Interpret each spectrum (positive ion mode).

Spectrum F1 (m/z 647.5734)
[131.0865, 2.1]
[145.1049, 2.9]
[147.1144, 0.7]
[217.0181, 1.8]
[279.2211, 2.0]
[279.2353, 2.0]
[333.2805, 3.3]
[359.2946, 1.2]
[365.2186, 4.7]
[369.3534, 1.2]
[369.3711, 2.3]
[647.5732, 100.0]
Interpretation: Ion formula probably C45H75O2+. tR 9.3 min.

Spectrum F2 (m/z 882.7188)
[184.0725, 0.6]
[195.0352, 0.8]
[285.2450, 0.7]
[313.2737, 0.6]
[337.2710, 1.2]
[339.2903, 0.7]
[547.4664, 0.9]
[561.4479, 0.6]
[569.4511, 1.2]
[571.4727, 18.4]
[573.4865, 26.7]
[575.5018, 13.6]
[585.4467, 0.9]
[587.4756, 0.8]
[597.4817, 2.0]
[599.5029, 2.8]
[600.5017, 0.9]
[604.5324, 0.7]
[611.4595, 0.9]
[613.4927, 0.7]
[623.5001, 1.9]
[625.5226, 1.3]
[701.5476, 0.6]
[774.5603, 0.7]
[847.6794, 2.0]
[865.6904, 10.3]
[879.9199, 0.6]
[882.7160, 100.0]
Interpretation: C55H96NO7+; most likely C55H92O7 as [M+NH4]+. No structure assigned. Class: Glycerolipids. Confidence 0.74. tR 9.3 min.
Assigned peaks: m/z 571.4727 C37H63O4+; m/z 573.4865 C37H65O4+; m/z 575.5018 C37H67O4+; m/z 599.5029 C39H67O4+; m/z 625.5226 C41H69O4+; m/z 847.6794 C55H91O6+ (loss of H2O + NH3); m/z 865.6904 C55H93O7+ (loss of NH3); m/z 882.7160 C55H96NO7+ precursor

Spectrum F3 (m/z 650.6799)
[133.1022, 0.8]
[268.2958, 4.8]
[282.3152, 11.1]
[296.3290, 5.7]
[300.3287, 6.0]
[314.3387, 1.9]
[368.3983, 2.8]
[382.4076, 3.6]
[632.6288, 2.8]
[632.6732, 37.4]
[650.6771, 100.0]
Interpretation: Mass differences fit H2O to 632.6732. Tentative formulas, best first: C43H88NO2+ (39% of fragment height). If right, neutral C43H87NO2, [M+H]+. If C43H88NO2+: assigned ions: 632.6732 C43H86NO+, 282.3152 C19H40N+. tR 9.4 min.

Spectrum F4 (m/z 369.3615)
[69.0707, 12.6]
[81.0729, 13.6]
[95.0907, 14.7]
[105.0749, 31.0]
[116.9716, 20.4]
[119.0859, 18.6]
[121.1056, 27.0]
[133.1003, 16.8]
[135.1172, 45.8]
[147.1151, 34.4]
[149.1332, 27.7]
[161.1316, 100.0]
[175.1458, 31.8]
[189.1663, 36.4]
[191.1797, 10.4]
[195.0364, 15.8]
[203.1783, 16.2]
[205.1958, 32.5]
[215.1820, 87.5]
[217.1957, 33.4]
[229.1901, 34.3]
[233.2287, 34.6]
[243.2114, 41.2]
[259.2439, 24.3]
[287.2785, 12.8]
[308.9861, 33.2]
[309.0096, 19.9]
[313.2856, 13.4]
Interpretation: By mass alone: 149.1332 C11H17+, 135.1172 C10H15+, 119.0859 C9H11+, 69.0707 C5H9+. tR 9.7 min.

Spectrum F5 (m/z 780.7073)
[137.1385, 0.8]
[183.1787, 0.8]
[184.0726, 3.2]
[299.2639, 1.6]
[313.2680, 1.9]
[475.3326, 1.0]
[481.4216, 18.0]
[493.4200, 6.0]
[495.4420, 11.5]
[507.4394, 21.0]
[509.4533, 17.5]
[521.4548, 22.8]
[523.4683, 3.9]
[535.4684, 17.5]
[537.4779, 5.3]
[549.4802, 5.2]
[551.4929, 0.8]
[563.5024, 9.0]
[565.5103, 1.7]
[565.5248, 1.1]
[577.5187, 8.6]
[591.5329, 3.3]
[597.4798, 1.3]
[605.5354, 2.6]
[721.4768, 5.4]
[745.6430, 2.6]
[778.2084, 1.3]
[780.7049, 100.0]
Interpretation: Composition C48H94NO6+; not identified further. Class: Glycerolipids. A better scan would help confirm this. Confidence 0.93. tR 10.0 min.
Assigned peaks: m/z 184.0726 C9H12O4+•; m/z 495.4420 C31H59O4+; m/z 507.4394 C32H59O4+; m/z 521.4548 C33H61O4+; m/z 563.5024 C36H67O4+; m/z 577.5187 C37H69O4+; m/z 591.5329 C38H71O4+; m/z 605.5354 C38H71NO4+•; m/z 780.7049 C48H94NO6+ precursor

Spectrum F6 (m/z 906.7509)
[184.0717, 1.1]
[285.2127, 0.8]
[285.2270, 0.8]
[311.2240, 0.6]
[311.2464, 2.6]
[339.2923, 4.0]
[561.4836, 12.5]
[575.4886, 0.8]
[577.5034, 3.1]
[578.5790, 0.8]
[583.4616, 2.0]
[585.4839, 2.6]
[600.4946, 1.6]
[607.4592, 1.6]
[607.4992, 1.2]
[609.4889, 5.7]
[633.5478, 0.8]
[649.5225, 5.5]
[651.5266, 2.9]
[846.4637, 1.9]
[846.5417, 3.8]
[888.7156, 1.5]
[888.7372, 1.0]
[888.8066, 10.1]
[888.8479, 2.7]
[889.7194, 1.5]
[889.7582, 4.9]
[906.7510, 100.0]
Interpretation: Ion formula probably C58H100NO6+. tR 10.0 min.

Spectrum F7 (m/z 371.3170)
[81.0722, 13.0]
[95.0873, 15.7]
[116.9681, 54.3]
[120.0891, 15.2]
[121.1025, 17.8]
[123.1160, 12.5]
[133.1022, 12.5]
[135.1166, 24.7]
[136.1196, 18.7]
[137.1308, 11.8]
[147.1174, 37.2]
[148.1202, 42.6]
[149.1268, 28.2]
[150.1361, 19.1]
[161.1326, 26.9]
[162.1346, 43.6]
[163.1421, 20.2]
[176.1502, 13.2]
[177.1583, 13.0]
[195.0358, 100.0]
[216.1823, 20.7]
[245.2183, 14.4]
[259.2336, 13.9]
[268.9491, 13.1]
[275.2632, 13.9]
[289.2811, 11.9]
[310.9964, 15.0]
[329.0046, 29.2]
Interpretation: By mass alone: 161.1326 C12H17+, 147.1174 C11H15+, 135.1166 C10H15+. tR 10.5 min.

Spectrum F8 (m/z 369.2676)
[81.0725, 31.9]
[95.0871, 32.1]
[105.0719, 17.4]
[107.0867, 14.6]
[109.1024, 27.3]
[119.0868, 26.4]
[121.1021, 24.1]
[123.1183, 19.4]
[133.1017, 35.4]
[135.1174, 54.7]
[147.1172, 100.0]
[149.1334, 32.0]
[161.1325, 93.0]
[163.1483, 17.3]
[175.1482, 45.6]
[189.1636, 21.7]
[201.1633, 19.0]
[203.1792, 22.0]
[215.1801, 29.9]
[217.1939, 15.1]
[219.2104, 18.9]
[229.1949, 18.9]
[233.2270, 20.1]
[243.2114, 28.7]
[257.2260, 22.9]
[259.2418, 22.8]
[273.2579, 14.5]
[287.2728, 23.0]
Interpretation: By mass alone: 163.1483 C12H19+, 161.1325 C12H17+, 149.1334 C11H17+, 147.1172 C11H15+, 135.1174 C10H15+, 133.1017 C10H13+, 121.1021 C9H13+. tR 10.7 min.

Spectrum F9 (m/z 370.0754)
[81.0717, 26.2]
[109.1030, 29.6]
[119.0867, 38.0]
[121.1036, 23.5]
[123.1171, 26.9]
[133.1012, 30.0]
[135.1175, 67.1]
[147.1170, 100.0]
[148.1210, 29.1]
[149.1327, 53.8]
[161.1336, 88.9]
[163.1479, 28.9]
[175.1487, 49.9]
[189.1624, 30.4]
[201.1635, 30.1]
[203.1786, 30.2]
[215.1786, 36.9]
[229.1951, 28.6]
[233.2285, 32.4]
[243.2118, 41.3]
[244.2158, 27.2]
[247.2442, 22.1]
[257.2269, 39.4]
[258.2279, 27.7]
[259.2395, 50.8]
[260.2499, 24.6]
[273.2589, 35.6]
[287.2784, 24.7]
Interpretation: By mass alone: 163.1479 C12H19+, 149.1327 C11H17+, 147.1170 C11H15+, 135.1175 C10H15+, 133.1012 C10H13+, 123.1171 C9H15+. Tentative formulas, best first: C18H19Cl2FNO2+ (46% of fragment height). tR 10.7 min.

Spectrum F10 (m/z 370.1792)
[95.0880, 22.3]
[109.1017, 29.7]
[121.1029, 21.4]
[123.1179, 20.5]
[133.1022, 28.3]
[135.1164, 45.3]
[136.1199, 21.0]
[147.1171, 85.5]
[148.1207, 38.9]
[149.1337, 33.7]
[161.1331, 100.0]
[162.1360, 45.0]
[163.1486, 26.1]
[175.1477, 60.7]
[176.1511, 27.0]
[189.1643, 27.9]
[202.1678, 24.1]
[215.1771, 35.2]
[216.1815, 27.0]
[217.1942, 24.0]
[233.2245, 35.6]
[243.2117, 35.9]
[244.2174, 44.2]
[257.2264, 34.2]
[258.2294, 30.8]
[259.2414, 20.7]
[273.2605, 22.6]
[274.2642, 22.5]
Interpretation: By mass alone: 163.1486 C12H19+, 161.1331 C12H17+, 147.1171 C11H15+, 135.1164 C10H15+, 109.1017 C8H13+. tR 11.0 min.

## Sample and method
Organism listed for the study: Homo sapiens/Rattus norvegicus
Run details: method: QTOF positive mode
Dataset: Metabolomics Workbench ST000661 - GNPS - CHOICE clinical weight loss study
